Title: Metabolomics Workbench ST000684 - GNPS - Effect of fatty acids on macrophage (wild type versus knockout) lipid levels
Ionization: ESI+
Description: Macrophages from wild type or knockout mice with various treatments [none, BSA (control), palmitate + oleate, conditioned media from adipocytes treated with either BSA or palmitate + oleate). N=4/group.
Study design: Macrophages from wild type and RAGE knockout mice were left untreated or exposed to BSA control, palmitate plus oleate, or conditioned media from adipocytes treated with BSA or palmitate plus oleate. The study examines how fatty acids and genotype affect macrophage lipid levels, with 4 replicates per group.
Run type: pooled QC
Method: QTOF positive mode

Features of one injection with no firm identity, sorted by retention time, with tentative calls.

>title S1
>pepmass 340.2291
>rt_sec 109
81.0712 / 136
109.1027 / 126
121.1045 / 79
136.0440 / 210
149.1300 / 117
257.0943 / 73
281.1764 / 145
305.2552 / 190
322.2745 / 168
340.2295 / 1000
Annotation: Best ion formula, uncertain: C19H34NO2S+. A better scan would help confirm this.

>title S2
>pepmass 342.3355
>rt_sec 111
283.2623 / 1000 C18H35O2+ (loss of C3H9N)
301.1400 / 390
342.3366 / 968 C21H44NO2+ (precursor)
Annotation: [M]+ of C21H44NO2; a weak lead is hexadecanoylcholine, CCCCCCCCCCCCCCCC(=O)OCC[N+](C)(C)C or something close to it. Likely class: Organonitrogen compounds. Confidence 0.53.
Chance of each structure for C21H44NO2 [M]+: hexadecanoylcholine, CCCCCCCCCCCCCCCC(=O)OCC[N+](C)(C)C: 53% | not listed: 47%

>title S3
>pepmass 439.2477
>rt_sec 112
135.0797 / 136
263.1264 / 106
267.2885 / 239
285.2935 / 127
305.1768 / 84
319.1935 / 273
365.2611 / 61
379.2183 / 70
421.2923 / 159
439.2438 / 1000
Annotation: Unassigned.
